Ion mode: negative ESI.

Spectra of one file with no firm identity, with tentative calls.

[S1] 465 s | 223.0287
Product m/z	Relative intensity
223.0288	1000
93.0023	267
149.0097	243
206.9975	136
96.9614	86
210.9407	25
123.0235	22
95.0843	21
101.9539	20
Formula candidates: C8H7N4O2S- (score 0.74, explains 67%). Top candidate: [M-H]- of C8H8N4O2S.

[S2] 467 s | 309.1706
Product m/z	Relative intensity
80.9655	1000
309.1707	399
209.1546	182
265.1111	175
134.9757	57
Ion formula probably C17H25O5-. The call may need more than this one scan. Some main peaks are unassigned, so the spectrum may be mixed.

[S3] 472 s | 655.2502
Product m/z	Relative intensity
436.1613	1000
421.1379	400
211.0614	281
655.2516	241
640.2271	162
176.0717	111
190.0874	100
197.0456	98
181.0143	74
Ion formula probably C33H39N2O12-. Confidence 0.78.
Assigned peaks: 176.0717: C10H10NO2-; 181.0143: C8H5O5-; 190.0874: C11H12NO2-; 197.0456: C9H9O5-; 211.0614: C10H11O5-; 421.1379: C20H23NO9-•; 436.1613: C21H26NO9-; 640.2271: C32H36N2O12-•; 655.2516: precursor

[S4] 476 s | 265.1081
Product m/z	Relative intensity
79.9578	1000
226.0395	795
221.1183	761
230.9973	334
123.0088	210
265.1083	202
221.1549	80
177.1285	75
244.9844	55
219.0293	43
Ion formula probably C14H17O5-. Some main peaks are unassigned, so the spectrum may be mixed.

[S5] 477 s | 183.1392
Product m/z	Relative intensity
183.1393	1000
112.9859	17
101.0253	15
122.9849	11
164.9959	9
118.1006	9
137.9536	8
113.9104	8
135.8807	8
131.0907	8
Composition C11H19O2-; not identified further.

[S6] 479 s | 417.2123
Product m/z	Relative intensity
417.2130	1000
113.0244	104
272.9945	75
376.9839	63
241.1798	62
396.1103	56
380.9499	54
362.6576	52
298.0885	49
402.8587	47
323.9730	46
Ion formula probably C20H33O9-.

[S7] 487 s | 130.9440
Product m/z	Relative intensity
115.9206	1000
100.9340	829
Reads as inorganic or metal-containing ion. Confidence 0.80.

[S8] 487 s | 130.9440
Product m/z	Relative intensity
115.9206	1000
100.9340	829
Reads as inorganic or metal-containing ion. Confidence 0.80.

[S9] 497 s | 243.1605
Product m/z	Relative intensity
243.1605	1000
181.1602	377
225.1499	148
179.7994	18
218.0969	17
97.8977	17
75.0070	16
Tentatively Brassylic acid, O=C(O)CCCCCCCCCCCC(=O)O or a related isomer (C13H24O4, [M-H]-). Likely class: Fatty Acyls. Confidence 0.61.
Assigned peaks: 181.1602: C12H21O- (loss of CH2O3); 225.1499: C13H21O3- (loss of H2O); 243.1605: precursor
Chance of each structure for C13H24O4 [M-H]-: Brassylic acid, O=C(O)CCCCCCCCCCCC(=O)O: 0.61; not listed: 0.39

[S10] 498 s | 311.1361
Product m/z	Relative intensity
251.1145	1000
Formula candidates: C13H19N4O5- (score 0.25, explains 81%). Precursor loses C2H4O2 to 251.1145.

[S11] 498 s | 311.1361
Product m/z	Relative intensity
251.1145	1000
Formula candidates: C13H19N4O5- (score 0.25, explains 81%). Precursor loses C2H4O2 to 251.1145.

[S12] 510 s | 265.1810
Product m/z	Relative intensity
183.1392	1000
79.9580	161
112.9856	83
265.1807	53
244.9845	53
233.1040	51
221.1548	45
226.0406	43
Ion formula probably C16H25O3-. Confidence 0.78.
Assigned peaks: 183.1392: C11H19O2- (loss of C5H6O); 221.1548: C14H21O2- (loss of C2H4O); 265.1807: precursor

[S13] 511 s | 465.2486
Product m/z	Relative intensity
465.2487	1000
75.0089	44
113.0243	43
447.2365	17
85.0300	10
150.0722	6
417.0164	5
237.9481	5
Tentatively Androsterone glucuronide, CC12CCC3C(CCC4CC(OC5OC(C(=O)O)C(O)C(O)C5O)CCC43C)C1CCC2=O or a related isomer (C25H38O8, [M-H]-). Likely class: Steroids and steroid derivatives. Confidence 0.60.
Assigned peaks: 75.0089: C2H3O3-; 85.0300: C4H5O2-; 113.0243: C5H5O3-; 447.2365: C25H35O7- (loss of H2O); 465.2487: precursor
Chance of each structure for C25H38O8 [M-H]-: Androsterone glucuronide, CC12CCC3C(CCC4CC(OC5OC(C(=O)O)C(O)C(O)C5O)CCC43C)C1CCC2=O: 0.60; 5alpha-dihydrotestosterone 17-O-(beta-glucuronate), CC12CCC(=O)CC1CCC1C2CCC2(C)C(OC3OC(C(=O)O)C(O)C(O)C3O)CCC12: 0.17; not listed: 0.23

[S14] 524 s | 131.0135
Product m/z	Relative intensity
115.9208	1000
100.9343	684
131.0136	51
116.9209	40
Reads as inorganic or metal-containing ion. Confidence 0.80.

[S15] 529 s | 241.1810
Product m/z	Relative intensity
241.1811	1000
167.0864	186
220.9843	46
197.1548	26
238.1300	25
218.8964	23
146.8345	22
Ion formula probably C14H25O3-.
